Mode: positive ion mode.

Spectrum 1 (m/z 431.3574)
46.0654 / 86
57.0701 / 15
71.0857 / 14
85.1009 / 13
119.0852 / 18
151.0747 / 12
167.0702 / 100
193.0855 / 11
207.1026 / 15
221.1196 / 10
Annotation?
Fragments with one fitting formula: 119.0852 C9H11+, 85.1009 C6H13+, 71.0857 C5H11+, 57.0701 C4H9+, 46.0654 C2H8N+. No formula scored well. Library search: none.

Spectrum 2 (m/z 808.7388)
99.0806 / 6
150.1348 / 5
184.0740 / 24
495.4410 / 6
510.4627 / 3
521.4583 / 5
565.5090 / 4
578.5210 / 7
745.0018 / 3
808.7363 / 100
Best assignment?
Fragments with one fitting formula: 99.0806 C6H11O+. No formula scored well. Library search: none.

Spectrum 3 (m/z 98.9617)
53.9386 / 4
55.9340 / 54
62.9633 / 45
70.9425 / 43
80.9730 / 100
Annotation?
Likely inorganic or metal-containing ion. Estimated probability 0.80.

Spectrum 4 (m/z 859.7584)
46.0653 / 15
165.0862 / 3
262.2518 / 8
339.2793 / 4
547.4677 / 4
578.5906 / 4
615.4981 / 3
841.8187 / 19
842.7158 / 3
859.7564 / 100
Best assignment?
Tentative composition C54H100NO6+. What was isolated is the M+1 isotope of that ion.

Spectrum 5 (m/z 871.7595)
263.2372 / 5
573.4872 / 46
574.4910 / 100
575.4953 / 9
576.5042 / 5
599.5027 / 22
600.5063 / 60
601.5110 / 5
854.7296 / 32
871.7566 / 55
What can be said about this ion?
Composition C55H100NO6+; not identified further. What was isolated is the M+1 isotope of that ion.

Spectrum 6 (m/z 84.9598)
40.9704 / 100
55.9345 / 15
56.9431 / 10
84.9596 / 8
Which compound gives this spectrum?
Likely inorganic or metal-containing ion. Estimated probability 0.80.

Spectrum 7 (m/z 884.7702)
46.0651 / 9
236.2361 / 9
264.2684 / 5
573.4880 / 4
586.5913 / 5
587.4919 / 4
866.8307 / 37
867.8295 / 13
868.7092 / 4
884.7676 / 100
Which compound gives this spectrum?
Tentative composition C56H102NO6+.

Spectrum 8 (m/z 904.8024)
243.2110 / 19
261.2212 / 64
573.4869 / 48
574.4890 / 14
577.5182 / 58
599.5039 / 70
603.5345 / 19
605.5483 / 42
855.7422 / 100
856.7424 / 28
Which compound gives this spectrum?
No formula scored well. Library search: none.

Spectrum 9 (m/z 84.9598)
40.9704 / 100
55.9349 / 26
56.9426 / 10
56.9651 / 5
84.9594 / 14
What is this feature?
Likely inorganic or metal-containing ion. Estimated probability 0.80.

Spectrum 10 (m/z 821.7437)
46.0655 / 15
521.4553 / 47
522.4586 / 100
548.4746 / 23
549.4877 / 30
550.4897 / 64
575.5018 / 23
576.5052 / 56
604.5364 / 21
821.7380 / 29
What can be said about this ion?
Composition C51H98NO6+; not identified further. What was isolated is the M+1 isotope of that ion.

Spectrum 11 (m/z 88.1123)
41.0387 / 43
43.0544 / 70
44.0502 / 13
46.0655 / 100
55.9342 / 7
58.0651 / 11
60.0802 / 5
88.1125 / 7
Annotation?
Ion C5H14N+, likely [M+H]+ of C5H13N; structure open. Estimated probability 0.89.
Assigned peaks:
41.0387 C3H5+ (C2H9N lost)
43.0544 C3H7+ (C2H7N lost)
44.0502 C2H6N+ (C3H8 lost)
46.0655 C2H8N+ (C3H6 lost)
58.0651 C3H8N+ (C2H6 lost)
60.0802 C3H10N+ (C2H4 lost)
88.1125 precursor
Chance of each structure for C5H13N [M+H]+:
N-ethylpropan-1-amine, CCCNCC (0.16)
N,N-dimethylpropan-1-amine, CCCN(C)C (0.08)
N-ethylpropan-2-amine, CCNC(C)C (0.04)
methanidyl-methyl-propan-2-ylazanium, [CH2-][NH+](C)C(C)C (0.03)
none of these (0.69)

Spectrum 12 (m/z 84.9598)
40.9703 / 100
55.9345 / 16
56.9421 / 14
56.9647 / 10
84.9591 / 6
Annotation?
Likely inorganic or metal-containing ion. Estimated probability 0.80.

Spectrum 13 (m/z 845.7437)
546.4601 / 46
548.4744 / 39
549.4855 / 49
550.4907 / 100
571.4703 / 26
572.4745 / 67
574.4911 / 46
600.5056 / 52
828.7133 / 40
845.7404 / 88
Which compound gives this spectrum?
Precursor loses NH3 to 828.7133. No formula scored well. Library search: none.

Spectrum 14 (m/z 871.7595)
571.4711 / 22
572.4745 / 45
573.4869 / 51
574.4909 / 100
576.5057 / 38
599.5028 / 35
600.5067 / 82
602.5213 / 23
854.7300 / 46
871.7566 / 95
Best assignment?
Composition C55H100NO6+; not identified further. What was isolated is the M+1 isotope of that ion.

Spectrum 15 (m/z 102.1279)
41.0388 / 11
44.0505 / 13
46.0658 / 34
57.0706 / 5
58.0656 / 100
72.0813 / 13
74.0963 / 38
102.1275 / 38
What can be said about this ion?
[M+H]+ of C6H15N, probably Triethylamine, CCN(CC)CC. Estimated probability 0.80.
Assigned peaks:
41.0388 C3H5+ (C3H11N lost)
46.0658 C2H8N+ (C4H8 lost)
57.0706 C4H9+ (C2H7N lost)
58.0656 C3H8N+ (C3H8 lost)
72.0813 C4H10N+ (C2H6 lost)
74.0963 C4H12N+ (C2H4 lost)
102.1275 precursor
Chance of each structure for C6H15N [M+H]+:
Triethylamine, CCN(CC)CC (0.80)
none of these (0.20)

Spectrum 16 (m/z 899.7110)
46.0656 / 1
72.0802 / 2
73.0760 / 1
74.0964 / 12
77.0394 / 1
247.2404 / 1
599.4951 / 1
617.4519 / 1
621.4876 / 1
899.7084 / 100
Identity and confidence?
Fragments with one fitting formula: 74.0964 C4H12N+, 73.0760 C3H9N2+, 72.0802 C4H10N+, 46.0656 C2H8N+. No formula scored well. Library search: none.

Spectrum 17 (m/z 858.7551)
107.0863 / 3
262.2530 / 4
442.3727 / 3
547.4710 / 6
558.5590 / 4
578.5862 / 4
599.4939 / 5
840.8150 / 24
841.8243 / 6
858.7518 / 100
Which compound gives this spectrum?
Tentative composition C54H100NO6+.

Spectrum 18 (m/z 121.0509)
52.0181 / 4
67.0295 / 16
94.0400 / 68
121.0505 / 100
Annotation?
[M+H]+ of C5H4N4, probably Purine, c1ncc2nc[nH]c2n1. Estimated probability 0.86.
Assigned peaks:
52.0181 C3H2N+ (C2H3N3 lost)
67.0295 C3H3N2+ (C2H2N2 lost)
94.0400 C4H4N3+ (HCN lost)
121.0505 precursor
Chance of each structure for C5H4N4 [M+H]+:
Purine, c1ncc2nc[nH]c2n1 (0.86)
none of these (0.14)

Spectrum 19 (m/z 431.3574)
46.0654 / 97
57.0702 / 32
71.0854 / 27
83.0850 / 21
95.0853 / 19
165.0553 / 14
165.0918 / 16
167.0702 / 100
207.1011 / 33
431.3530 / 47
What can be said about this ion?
Fragments with one fitting formula: 95.0853 C7H11+, 83.0850 C6H11+, 71.0854 C5H11+, 57.0702 C4H9+, 46.0654 C2H8N+. No formula scored well. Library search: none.

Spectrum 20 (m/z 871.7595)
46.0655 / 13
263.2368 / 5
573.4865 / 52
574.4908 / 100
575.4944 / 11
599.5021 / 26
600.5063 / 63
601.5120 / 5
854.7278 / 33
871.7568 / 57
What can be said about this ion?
Composition C55H100NO6+; not identified further. What was isolated is the M+1 isotope of that ion.

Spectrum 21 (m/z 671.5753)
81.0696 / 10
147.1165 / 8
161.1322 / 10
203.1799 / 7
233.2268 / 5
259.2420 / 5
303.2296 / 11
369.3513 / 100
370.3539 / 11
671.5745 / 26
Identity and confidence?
Tentatively the lipid CE 20:5 (C47H74O2, [M+H]+). Estimated probability 0.55.
Assigned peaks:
81.0696 C6H9+
147.1165 C11H15+
161.1322 C12H17+
203.1799 C15H23+
233.2268 C17H29+
259.2420 C19H31+
369.3513 C27H45+
671.5745 precursor

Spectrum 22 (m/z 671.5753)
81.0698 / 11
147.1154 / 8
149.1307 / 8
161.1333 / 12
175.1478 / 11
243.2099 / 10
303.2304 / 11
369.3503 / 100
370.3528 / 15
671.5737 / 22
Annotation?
Tentatively the lipid CE 20:5 (C47H74O2, [M+H]+). Estimated probability 0.55.
Assigned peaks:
81.0698 C6H9+
161.1333 C12H17+
175.1478 C13H19+
243.2099 C18H27+
303.2304 C20H31O2+
369.3503 C27H45+
671.5737 precursor

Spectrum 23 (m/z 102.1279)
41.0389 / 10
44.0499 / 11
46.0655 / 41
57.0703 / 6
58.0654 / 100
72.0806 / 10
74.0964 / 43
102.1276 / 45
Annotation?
[M+H]+ of C6H15N, probably Triethylamine, CCN(CC)CC. Estimated probability 0.80.
Assigned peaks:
41.0389 C3H5+ (C3H11N lost)
44.0499 C2H6N+ (C4H10 lost)
46.0655 C2H8N+ (C4H8 lost)
57.0703 C4H9+ (C2H7N lost)
58.0654 C3H8N+ (C3H8 lost)
72.0806 C4H10N+ (C2H6 lost)
74.0964 C4H12N+ (C2H4 lost)
102.1276 precursor
Chance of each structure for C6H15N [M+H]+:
Triethylamine, CCN(CC)CC (0.80)
none of these (0.20)

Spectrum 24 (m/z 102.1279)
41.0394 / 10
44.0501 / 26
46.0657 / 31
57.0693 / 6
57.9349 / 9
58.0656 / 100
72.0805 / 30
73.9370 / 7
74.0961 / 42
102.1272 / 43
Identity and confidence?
[M+H]+ of C6H15N, probably Triethylamine, CCN(CC)CC. Estimated probability 0.80.
Assigned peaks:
41.0394 C3H5+ (C3H11N lost)
44.0501 C2H6N+ (C4H10 lost)
46.0657 C2H8N+ (C4H8 lost)
57.0693 C4H9+ (C2H7N lost)
58.0656 C3H8N+ (C3H8 lost)
72.0805 C4H10N+ (C2H6 lost)
74.0961 C4H12N+ (C2H4 lost)
102.1272 precursor
Chance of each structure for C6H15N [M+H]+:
Triethylamine, CCN(CC)CC (0.80)
none of these (0.20)

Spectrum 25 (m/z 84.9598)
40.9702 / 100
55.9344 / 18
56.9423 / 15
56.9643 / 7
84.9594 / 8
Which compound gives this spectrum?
Likely inorganic or metal-containing ion. Estimated probability 0.80.

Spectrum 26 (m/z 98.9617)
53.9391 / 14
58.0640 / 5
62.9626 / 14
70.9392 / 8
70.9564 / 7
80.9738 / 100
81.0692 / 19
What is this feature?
Likely inorganic or metal-containing ion. Estimated probability 0.80.

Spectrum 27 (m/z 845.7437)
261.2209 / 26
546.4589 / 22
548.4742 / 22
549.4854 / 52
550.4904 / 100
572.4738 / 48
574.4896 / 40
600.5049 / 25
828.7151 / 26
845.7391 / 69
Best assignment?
Precursor loses NH3 to 828.7151. No formula scored well. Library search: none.

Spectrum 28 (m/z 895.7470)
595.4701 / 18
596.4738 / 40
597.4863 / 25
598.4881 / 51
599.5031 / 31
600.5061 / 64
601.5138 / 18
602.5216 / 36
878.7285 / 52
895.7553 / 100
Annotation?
No formula scored well. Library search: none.

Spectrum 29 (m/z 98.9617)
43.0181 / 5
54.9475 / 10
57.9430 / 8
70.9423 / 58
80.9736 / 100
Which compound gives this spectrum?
Likely inorganic or metal-containing ion. Estimated probability 0.80.

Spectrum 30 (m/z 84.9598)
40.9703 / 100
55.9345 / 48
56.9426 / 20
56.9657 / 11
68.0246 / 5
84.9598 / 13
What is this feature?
Likely inorganic or metal-containing ion. Estimated probability 0.80.

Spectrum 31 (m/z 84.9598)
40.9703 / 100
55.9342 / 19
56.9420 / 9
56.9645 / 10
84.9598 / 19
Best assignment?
Likely inorganic or metal-containing ion. Estimated probability 0.80.

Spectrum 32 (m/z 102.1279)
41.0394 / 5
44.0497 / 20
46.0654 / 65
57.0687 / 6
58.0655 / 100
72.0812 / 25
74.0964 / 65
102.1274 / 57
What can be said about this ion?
[M+H]+ of C6H15N, probably Triethylamine, CCN(CC)CC. Likely class: Organonitrogen compounds. Estimated probability 0.80.
Assigned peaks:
41.0394 C3H5+ (C3H11N lost)
44.0497 C2H6N+ (C4H10 lost)
46.0654 C2H8N+ (C4H8 lost)
58.0655 C3H8N+ (C3H8 lost)
72.0812 C4H10N+ (C2H6 lost)
74.0964 C4H12N+ (C2H4 lost)
102.1274 precursor
Chance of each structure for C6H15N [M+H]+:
Triethylamine, CCN(CC)CC (0.80)
none of these (0.20)

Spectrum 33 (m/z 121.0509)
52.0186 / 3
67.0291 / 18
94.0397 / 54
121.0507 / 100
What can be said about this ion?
[M+H]+ of C5H4N4, probably Purine, c1ncc2nc[nH]c2n1. Estimated probability 0.86.
Assigned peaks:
52.0186 C3H2N+ (C2H3N3 lost)
67.0291 C3H3N2+ (C2H2N2 lost)
94.0397 C4H4N3+ (HCN lost)
121.0507 precursor
Chance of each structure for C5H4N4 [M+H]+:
Purine, c1ncc2nc[nH]c2n1 (0.86)
none of these (0.14)

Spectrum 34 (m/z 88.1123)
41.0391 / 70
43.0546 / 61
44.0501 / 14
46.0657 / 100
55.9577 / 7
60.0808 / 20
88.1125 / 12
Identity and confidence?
Ion C5H14N+, likely [M+H]+ of C5H13N; structure open. Estimated probability 0.89.
Assigned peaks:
41.0391 C3H5+ (C2H9N lost)
43.0546 C3H7+ (C2H7N lost)
44.0501 C2H6N+ (C3H8 lost)
46.0657 C2H8N+ (C3H6 lost)
60.0808 C3H10N+ (C2H4 lost)
88.1125 precursor
Chance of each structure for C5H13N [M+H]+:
N-ethylpropan-1-amine, CCCNCC (0.16)
N,N-dimethylpropan-1-amine, CCCN(C)C (0.08)
N-ethylpropan-2-amine, CCNC(C)C (0.04)
methanidyl-methyl-propan-2-ylazanium, [CH2-][NH+](C)C(C)C (0.03)
none of these (0.69)

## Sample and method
Organism or sample type: Homo sapiens
Mass spectrometer: 6545 Q-TOF LC/MS
Study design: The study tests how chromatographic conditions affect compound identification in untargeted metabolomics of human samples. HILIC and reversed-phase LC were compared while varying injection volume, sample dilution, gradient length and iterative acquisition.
This injection: dose: 10 uL injection
Project: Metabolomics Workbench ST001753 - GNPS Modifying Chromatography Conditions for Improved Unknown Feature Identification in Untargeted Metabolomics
